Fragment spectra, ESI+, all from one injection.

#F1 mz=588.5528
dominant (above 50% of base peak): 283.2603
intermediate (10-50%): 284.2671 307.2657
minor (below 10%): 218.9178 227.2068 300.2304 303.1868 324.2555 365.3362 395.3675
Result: Tentative composition C35H74NO5+. This scan alone may not settle the call. Much of the strong signal is not assigned to this ion. RT 11.5 min.

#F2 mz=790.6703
dominant (above 50% of base peak): 309.2784 [C20H37O2+]
intermediate (10-50%): 133.0820 184.0725 [C9H12O4+•] 310.2789 608.5538 788.5715
minor (below 10%): 95.0841 626.5817 787.5573 787.6317
Result: Tentative composition C45H92NO9+. This scan alone may not settle the call. RT 11.5 min.
Ranked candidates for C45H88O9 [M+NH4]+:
CCCCCCCCC=CCCCCCCCC(=O)OCCOCCOCCOCCOCCOCCOCCOCCCCCCCCCCCCC (in silico) (13%)
none of these (87%)

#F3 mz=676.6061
dominant (above 50% of base peak): 283.2625 [C18H35O2+]
intermediate (10-50%): 284.2658 365.1337
minor (below 10%): 153.0900 227.2010 [C14H27O2+] 307.2643 325.2747 337.1035 674.5069 676.6044 [C39H82NO7+ precursor]
Result: Likely CCCCCCCCCCCCCCCC(=O)OCCOCCOCCOCCOCCOCCCCCCCCCCCCC or a close isomer (C39H78O7, [M+NH4]+). RT 11.6 min.
Ranked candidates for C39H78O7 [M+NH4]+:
CCCCCCCCCCCCCCCC(=O)OCCOCCOCCOCCOCCOCCCCCCCCCCCCC (72%)
none of these (28%)

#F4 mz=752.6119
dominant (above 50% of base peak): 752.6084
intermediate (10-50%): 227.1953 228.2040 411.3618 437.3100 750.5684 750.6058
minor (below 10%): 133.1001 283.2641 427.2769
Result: Small ions: 133.1001 C10H13+. RT 11.6 min.

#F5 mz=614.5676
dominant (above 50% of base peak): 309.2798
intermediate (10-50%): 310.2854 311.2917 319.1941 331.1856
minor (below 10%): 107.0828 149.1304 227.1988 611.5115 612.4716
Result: Tentative composition C37H76NO5+. This scan alone may not settle the call. RT 11.6 min.

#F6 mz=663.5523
dominant (above 50% of base peak): 663.5529 [C41H75O6+ precursor]
intermediate (10-50%): 227.1999 [C14H27O2+]
minor (below 10%): 228.2049 310.2835 311.2878 312.3008 343.2272 [C22H31O3+] 597.4409 599.4584 661.5186
Result: Tentative composition C41H75O6+. This scan alone may not settle the call. RT 11.7 min.

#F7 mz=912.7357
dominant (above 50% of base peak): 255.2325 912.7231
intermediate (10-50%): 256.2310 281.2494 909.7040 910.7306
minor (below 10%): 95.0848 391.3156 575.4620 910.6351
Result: Small ions: 95.0848 C7H11+. RT 11.7 min.

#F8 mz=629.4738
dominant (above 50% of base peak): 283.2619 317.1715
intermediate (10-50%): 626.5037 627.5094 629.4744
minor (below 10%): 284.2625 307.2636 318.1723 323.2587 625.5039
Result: Tentative composition C39H65O6+. This scan alone may not settle the call. Much of the strong signal is not assigned to this ion. RT 11.7 min.

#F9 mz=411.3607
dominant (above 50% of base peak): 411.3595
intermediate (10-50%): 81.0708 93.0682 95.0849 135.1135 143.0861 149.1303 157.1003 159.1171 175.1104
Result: Composition C29H47O+; not identified further. RT 11.7 min.

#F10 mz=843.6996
dominant (above 50% of base peak): 433.3415 [C29H46NaO+]
intermediate (10-50%): 434.3431 451.3560 [C31H47O2+] 841.6478
minor (below 10%): 435.3447 452.3571 664.6279 682.6301 839.6242 841.5694
Result: Tentative composition C58H92NaO2+. RT 11.8 min.

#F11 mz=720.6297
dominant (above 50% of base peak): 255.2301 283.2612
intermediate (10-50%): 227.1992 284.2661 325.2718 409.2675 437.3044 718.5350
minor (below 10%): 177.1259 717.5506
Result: Unassigned. RT 11.8 min.

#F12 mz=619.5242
dominant (above 50% of base peak): 227.2001 [C14H27O2+] 619.5255 [C39H71O5+ precursor]
minor (below 10%): 209.1140 223.1019 228.2047 310.2857 311.2995 319.1847 617.4676 617.5114
Result: Tentative composition C39H71O5+. RT 11.8 min.

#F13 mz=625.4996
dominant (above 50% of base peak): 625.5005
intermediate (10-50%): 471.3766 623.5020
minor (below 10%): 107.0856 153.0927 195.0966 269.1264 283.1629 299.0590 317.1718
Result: Small ions: 107.0856 C8H11+. RT 11.8 min.

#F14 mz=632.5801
dominant (above 50% of base peak): 283.2620 [C18H35O2+]
intermediate (10-50%): 255.2312 [C16H31O2+] 284.2656
minor (below 10%): 319.1870
Result: Tentatively CCCCCCCCCCCCCCCC(=O)OCCOCCOCCOCCOCCCCCCCCCCCCC or a related isomer (C37H74O6, [M+NH4]+). Likely class: Fatty Acyls. RT 11.9 min.
Ranked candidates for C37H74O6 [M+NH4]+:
CCCCCCCCCCCCCCCC(=O)OCCOCCOCCOCCOCCCCCCCCCCCCC (39%)
none of these (61%)

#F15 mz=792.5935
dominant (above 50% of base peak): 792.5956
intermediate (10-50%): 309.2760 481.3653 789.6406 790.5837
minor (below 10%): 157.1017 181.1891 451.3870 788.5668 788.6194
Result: Composition C44H83NNaO9+; not identified further. This ion alone may not settle the call. RT 11.9 min.

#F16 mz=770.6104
dominant (above 50% of base peak): 262.2529 [C18H32N+]
intermediate (10-50%): 263.2554 280.2555 572.5370 [C38H70NO2+ loss of C6H14O7] 573.5396 590.5519 [C38H72NO3+ loss of C6H12O6] 753.6039 767.5963 768.5945 770.6058 [C44H84NO9+ precursor]
Result: C44H84NO9+; most likely C44H83NO9 as [M+H]+. No structure assigned. Likely class: Sphingolipids. RT 12.0 min.

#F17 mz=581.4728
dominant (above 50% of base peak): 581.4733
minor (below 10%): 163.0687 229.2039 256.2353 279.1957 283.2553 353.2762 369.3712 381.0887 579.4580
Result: Composition C33H66NaO6+; not identified further. This ion alone may not settle the call. RT 12.0 min.

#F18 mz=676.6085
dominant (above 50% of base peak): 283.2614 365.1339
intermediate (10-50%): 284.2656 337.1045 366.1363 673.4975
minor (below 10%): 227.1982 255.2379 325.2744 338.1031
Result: Tentative composition C39H82NO7+. RT 12.1 min.

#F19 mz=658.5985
dominant (above 50% of base peak): 309.2774 [C20H37O2+]
intermediate (10-50%): 310.2807 311.2916
minor (below 10%): 135.1170 177.1136 317.1701 655.5397
Result: Tentative composition C39H80NO6+. RT 12.1 min.
Ranked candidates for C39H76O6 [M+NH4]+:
CCCCCCCCC=CCCCCCCCC(=O)OCCOCCOCCOCCOCCCCCCCCCCCCC (in silico) (15%)
none of these (85%)

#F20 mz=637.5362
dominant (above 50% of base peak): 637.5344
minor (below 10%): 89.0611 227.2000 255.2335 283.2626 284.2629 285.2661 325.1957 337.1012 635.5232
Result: Tentative composition C39H73O6+. This scan alone may not settle the call. RT 12.2 min.

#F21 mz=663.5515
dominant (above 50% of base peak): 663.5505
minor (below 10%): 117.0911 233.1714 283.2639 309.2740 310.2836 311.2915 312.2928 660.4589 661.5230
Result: Tentative composition C41H75O6+. This scan alone may not settle the call. RT 12.2 min.

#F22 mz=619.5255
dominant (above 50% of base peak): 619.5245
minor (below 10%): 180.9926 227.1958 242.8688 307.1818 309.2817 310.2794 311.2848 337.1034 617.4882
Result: Tentative composition C39H71O5+. This scan alone may not settle the call. RT 12.3 min.

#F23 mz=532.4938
dominant (above 50% of base peak): 227.1990 [C14H27O2+]
intermediate (10-50%): 158.9655 228.1972 532.4860 [C31H66NO5+ precursor]
minor (below 10%): 149.0225 153.0551 183.2097 [C13H27+] 226.9525 337.1101 529.4247
Result: Tentatively 2-[2-(2-tridecoxyethoxy)ethoxy]ethyl dodecanoate, CCCCCCCCCCCCCOCCOCCOCCOC(=O)CCCCCCCCCCC or a related isomer (C31H62O5, [M+NH4]+). This scan alone may not settle the call. RT 12.3 min.
Ranked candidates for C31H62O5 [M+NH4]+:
2-[2-(2-tridecoxyethoxy)ethoxy]ethyl dodecanoate, CCCCCCCCCCCCCOCCOCCOCCOC(=O)CCCCCCCCCCC (52%)
none of these (48%)

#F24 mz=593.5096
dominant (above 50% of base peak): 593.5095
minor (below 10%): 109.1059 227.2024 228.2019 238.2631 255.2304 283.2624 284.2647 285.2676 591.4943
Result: Tentative composition C35H70NaO5+. This ion alone may not settle the call. RT 12.3 min.

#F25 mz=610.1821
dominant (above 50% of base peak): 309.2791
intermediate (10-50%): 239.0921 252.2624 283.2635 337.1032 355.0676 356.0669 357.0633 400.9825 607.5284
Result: Likely siloxane background ion. This scan alone may not settle the call. RT 12.3 min.

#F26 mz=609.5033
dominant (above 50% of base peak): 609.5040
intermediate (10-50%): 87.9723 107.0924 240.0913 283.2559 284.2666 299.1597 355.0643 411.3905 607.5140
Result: Tentative composition C37H69O6+. This scan alone may not settle the call. RT 12.4 min.

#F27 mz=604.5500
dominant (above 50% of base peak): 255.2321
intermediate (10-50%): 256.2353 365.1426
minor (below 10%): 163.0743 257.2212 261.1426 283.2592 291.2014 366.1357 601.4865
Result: Tentative formulas, best first: C35H74NO6+ (36% of fragment height). RT 12.4 min.

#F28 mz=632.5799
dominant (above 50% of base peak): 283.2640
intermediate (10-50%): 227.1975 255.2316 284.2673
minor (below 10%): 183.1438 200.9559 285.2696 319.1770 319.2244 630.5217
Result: Composition C37H78NO6+; not identified further. This scan alone may not settle the call. RT 12.4 min.

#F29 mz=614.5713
dominant (above 50% of base peak): 309.2774 [C20H37O2+]
intermediate (10-50%): 283.2628 [C18H35O2+] 310.2817
minor (below 10%): 221.0867 267.2249 301.1765 301.1978 312.2964 611.5076 612.5192
Result: C37H76NO5+; most likely C37H72O5 as [M+NH4]+. No structure assigned. RT 12.5 min.

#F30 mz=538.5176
dominant (above 50% of base peak): 264.2687 [C18H34N+]
intermediate (10-50%): 265.2731 282.2751
minor (below 10%): 96.0932 114.0596 149.0928 252.2692 256.2621 [C16H34NO+] 281.2909 283.0476
Result: C34H68NO3+; most likely C34H67NO3 as [M+H]+. No structure assigned. Likely class: Sphingolipids. This scan alone may not settle the call. RT 12.5 min.

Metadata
Species: Homo sapiens
Mass spectrometer: maXis
Study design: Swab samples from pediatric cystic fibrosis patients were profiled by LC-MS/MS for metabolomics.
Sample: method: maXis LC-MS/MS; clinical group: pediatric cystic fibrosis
Dataset: Pediatric CF samples
